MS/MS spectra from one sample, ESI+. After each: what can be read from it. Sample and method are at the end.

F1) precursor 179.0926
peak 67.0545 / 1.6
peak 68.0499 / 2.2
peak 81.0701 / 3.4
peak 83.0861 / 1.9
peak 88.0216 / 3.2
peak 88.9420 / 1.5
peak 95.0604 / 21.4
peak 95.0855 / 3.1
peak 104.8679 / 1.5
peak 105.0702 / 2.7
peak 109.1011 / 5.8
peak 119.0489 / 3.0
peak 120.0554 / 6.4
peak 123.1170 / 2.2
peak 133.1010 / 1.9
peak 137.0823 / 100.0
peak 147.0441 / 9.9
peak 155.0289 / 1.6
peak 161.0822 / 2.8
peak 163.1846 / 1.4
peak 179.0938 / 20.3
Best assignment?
Ion C8H11N4O+, likely [M+H]+ of C8H10N4O; structure open. (p = 0.88). RT 0.1 min.
Peaks: 179.0938: precursor; 137.0823: C6H9N4+ (C2H2O lost); 120.0554: C6H6N3+ (C2H5NO lost); 95.0604: C5H7N2+ (C3H4N2O lost)

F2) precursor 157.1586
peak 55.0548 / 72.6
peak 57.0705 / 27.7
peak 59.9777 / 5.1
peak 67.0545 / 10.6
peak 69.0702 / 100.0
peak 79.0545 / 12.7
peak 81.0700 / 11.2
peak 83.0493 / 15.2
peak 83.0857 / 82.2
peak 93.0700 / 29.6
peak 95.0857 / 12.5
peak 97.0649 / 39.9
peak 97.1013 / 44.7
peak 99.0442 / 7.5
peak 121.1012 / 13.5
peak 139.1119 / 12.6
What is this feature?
Ion C10H21O+, likely [M+H]+ of C10H20O; structure open. (p = 0.99). RT 0.1 min.
Peaks: 97.1013: C7H13+ (C3H8O lost); 95.0857: C7H11+ (C3H10O lost); 83.0857: C6H11+ (C4H10O lost); 81.0700: C6H9+ (C4H12O lost); 69.0702: C5H9+ (C5H12O lost); 67.0545: C5H7+ (C5H14O lost); 57.0705: C4H9+; 55.0548: C4H7+

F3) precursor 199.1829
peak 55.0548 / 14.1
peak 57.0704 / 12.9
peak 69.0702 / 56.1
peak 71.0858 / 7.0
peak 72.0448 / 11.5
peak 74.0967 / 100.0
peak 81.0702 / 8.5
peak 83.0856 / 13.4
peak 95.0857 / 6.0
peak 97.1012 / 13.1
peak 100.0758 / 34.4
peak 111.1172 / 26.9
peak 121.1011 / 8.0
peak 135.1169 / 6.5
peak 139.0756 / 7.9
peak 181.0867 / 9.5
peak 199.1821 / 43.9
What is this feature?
Low-mass fragments fit 72.0448 C3H6NO+, 57.0704 C4H9+, 55.0548 C4H7+. RT 0.1 min.

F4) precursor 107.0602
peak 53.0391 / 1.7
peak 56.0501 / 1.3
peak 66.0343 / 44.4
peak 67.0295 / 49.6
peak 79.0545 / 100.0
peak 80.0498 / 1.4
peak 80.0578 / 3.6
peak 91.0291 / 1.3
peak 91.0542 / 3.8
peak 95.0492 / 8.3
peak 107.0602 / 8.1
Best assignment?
Ion formula C6H7N2+; adduct and structure open. RT 0.2 min.

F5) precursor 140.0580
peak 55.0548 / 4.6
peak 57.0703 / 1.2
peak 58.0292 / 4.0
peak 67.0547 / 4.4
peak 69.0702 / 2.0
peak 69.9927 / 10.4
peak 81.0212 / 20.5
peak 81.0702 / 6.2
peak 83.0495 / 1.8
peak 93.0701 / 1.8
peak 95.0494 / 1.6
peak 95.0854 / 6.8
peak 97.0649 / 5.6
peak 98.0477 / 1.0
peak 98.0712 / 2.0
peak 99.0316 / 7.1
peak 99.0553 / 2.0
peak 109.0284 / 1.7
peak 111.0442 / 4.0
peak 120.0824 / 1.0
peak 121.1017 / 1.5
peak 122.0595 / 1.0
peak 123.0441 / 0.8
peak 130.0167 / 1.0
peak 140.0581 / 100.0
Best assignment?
Low-mass fragments fit 111.0442 C6H7O2+, 99.0553 C4H7N2O+, 95.0494 C6H7O+, 83.0495 C5H7O+, 67.0547 C5H7+. RT 0.2 min.

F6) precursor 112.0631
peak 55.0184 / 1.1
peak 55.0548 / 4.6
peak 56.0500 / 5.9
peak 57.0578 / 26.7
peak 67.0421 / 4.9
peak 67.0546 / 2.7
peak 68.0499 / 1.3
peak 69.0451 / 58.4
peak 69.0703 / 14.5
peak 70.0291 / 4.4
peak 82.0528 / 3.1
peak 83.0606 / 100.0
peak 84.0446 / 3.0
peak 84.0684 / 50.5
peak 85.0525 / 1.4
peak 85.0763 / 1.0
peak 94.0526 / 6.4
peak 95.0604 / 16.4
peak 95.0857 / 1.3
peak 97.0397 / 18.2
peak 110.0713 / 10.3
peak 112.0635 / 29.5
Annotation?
Mass differences fit CO to 84.0684. Low-mass fragments fit 97.0397 C4H5N2O+, 95.0604 C5H7N2+, 83.0606 C4H7N2+, 69.0451 C3H5N2+, 56.0500 C3H6N+. RT 0.2 min.

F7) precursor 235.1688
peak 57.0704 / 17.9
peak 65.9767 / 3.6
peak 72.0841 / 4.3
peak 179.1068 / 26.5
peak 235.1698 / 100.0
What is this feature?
Ion C15H23O2+, likely [M+H]+ of C15H22O2; structure open. (p = 0.88). RT 0.2 min.
Peaks: 235.1698: precursor; 179.1068: C11H15O2+ (C4H8 lost); 57.0704: C4H9+
Structure candidates for C15H22O2 [M+H]+, most likely first: 3,5-Ditert-butyl-4-hydroxybenzaldehyde, CC(C)(C)c1cc(C=O)cc(C(C)(C)C)c1O, p=36%; 3,5-Di-tert-butylsalicylaldehyde, CC(C)(C)c1cc(C=O)c(O)c(C(C)(C)C)c1, p=8%; something else, p=56%

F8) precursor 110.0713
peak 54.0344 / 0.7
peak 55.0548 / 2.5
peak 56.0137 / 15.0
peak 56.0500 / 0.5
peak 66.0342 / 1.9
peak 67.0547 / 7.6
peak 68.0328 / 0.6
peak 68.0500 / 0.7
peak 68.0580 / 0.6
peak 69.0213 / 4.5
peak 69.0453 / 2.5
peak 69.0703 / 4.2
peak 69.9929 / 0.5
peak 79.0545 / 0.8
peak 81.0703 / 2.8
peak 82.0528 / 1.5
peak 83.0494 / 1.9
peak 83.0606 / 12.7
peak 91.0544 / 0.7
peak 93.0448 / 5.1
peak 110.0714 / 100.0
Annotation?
Ion C5H8N3+, likely [M+H]+ of C5H7N3; structure open. RT 0.3 min.

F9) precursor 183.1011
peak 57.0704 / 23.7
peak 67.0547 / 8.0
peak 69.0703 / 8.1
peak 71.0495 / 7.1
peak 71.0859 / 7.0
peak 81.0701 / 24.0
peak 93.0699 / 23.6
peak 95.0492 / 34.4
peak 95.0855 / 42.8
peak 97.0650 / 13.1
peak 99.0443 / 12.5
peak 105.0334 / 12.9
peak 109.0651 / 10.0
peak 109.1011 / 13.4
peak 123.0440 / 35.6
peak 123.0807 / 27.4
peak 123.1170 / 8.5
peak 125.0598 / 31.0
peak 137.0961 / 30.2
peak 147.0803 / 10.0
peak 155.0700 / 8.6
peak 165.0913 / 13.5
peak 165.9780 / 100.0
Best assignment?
Ion C10H15O3+, likely [M+H]+ of C10H14O3; structure open. (p = 0.87). RT 0.3 min.
Peaks: 165.0913: C10H13O2+ (H2O lost); 155.0700: C8H11O3+ (C2H4 lost); 147.0803: C10H11O+ (2 H2O lost); 137.0961: C9H13O+ (CH2O2 lost); 125.0598: C7H9O2+ (C3H6O lost); 123.0440: C7H7O2+ (C3H8O lost); 109.1011: C8H13+ (C2H2O3 lost); 109.0651: C7H9O+ (C3H6O2 lost); 105.0334: C7H5O+ (C3H10O2 lost); 99.0443: C5H7O2+ (C5H8O lost); 97.0650: C6H9O+ (C4H6O2 lost); 95.0855: C7H11+ (C3H4O3 lost); 95.0492: C6H7O+ (C4H8O2 lost); 93.0699: C7H9+ (C3H6O3 lost); 81.0701: C6H9+; 71.0859: C5H11+; 71.0495: C4H7O+; 69.0703: C5H9+; 67.0547: C5H7+; 57.0704: C4H9+

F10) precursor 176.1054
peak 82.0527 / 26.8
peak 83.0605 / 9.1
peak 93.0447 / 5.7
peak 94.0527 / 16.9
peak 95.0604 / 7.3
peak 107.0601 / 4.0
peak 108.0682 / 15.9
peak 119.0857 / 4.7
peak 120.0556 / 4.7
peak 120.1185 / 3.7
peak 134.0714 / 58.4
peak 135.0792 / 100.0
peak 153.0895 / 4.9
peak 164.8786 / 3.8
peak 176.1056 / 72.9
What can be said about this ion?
Low-mass fragments fit 134.0714 C7H8N3+. RT 0.3 min.

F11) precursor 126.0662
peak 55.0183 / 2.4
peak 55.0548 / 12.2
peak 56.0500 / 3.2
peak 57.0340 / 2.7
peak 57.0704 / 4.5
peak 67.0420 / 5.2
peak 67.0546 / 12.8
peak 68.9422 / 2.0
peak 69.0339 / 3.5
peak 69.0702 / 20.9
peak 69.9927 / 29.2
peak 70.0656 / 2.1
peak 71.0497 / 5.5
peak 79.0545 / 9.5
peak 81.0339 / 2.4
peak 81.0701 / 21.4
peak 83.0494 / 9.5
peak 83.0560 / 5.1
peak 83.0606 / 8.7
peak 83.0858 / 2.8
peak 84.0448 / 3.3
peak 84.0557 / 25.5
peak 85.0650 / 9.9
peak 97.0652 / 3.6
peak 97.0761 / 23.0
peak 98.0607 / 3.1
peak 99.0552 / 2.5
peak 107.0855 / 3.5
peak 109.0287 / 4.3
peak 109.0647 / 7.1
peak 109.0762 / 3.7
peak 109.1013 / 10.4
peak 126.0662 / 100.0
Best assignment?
Ion formula C5H8N3O+; adduct and structure open. This scan alone may not settle the call. RT 0.4 min.

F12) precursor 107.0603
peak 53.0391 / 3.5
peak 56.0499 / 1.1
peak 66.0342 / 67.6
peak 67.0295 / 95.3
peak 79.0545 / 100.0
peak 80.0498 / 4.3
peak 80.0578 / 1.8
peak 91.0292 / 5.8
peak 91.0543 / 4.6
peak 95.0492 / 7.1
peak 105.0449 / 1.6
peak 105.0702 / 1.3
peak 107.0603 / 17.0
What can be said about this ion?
Ion formula C6H7N2+; adduct and structure open. (p = 1.00). RT 0.5 min.
Peaks: 107.0603: precursor; 91.0292: C5H3N2+ (CH4 lost); 80.0498: C5H6N+ (HCN lost); 67.0295: C3H3N2+ (C3H4 lost); 66.0342: C4H4N+ (C2H3N lost)

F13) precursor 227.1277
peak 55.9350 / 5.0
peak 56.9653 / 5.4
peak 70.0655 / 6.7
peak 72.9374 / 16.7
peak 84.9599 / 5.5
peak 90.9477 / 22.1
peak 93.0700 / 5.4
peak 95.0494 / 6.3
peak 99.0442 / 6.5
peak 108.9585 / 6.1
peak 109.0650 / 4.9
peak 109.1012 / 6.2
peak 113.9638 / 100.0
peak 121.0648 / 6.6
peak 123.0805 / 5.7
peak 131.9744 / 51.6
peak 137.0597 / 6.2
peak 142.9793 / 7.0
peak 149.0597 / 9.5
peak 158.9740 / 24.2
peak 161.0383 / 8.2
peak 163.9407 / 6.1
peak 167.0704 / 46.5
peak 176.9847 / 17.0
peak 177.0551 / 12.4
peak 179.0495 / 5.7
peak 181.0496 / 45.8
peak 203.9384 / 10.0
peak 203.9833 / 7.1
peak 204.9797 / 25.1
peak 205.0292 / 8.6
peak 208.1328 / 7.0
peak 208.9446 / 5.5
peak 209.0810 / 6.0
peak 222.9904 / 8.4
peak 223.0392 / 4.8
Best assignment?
Ion formula C12H19O4+; adduct and structure open. This scan alone may not settle the call. Much of the strong signal is not assigned to this ion. RT 0.5 min.

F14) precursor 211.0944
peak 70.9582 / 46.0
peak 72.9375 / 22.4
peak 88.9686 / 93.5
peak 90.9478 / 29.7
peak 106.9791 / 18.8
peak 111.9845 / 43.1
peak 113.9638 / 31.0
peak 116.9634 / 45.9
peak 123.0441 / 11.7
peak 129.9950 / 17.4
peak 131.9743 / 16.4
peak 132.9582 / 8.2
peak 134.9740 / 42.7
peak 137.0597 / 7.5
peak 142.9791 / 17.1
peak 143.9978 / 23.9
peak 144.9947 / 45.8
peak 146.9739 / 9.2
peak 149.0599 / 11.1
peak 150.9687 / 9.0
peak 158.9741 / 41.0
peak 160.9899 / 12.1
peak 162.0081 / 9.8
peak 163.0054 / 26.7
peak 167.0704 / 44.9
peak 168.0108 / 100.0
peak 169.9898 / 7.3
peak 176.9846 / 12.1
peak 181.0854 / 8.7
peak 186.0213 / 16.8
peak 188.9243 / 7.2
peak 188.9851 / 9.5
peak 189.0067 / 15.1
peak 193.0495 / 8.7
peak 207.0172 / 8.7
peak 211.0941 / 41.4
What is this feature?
Unassigned. RT 0.5 min.

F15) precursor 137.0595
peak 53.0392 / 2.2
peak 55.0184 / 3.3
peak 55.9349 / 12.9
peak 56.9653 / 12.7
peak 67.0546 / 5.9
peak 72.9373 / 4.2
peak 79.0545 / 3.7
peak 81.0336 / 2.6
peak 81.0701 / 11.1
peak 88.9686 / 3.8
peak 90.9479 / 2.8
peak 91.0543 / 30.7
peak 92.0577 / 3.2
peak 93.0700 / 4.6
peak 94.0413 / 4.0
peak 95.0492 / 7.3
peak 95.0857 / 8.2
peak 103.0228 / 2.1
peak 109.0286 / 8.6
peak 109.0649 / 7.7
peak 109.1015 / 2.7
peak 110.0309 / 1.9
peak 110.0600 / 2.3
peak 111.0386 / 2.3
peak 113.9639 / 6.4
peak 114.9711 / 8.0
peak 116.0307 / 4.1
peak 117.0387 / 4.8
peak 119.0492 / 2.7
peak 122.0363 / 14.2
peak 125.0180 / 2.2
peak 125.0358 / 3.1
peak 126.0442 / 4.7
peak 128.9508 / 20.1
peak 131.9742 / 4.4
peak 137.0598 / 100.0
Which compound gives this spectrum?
Ion C8H9O2+, likely [M+H]+ of C8H8O2; structure open. (p = 0.74). RT 0.5 min.
Peaks: 137.0598: precursor; 122.0363: C7H6O2+•; 119.0492: C8H7O+ (H2O lost); 109.0649: C7H9O+ (CO lost); 109.0286: C6H5O2+ (C2H4 lost); 95.0492: C6H7O+ (C2H2O lost); 94.0413: C6H6O+•; 93.0700: C7H9+ (CO2 lost); 91.0543: C7H7+ (CH2O2 lost); 81.0701: C6H9+ (C2O2 lost); 81.0336: C5H5O+ (C3H4O lost); 79.0545: C6H7+ (C2H2O2 lost); 67.0546: C5H7+ (C3H2O2 lost); 55.0184: C3H3O+ (C5H6O lost); 53.0392: C4H5+ (C4H4O2 lost)

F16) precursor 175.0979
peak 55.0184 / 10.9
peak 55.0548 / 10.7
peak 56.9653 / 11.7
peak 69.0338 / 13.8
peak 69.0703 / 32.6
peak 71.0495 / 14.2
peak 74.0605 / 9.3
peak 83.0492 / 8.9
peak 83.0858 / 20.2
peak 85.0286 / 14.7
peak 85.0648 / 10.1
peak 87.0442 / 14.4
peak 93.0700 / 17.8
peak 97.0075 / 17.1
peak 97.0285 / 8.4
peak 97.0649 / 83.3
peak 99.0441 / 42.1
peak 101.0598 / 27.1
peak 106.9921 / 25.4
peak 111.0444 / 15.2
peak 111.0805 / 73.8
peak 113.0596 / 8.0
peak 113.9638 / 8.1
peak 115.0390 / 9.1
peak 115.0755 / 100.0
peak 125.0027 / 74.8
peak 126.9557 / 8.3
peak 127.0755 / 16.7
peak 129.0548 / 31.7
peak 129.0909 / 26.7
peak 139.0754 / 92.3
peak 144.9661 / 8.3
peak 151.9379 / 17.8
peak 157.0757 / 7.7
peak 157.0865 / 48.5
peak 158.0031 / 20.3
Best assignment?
Tentative composition C9H11N4+. This scan alone may not settle the call. RT 0.5 min.

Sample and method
Source: Homo sapiens
Mass spectrometer: Q Exactive
Preparation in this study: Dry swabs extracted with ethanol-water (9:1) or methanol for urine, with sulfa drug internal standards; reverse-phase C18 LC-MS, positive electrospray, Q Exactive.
Clinical group: healthy
Extract: ethanol-water (9:1)
Method: C18 positive ESI, Q Exactive
Material: arm skin
Title: Amerindians UrbanizationGradient
Keywords: feces, urine, skin, urban
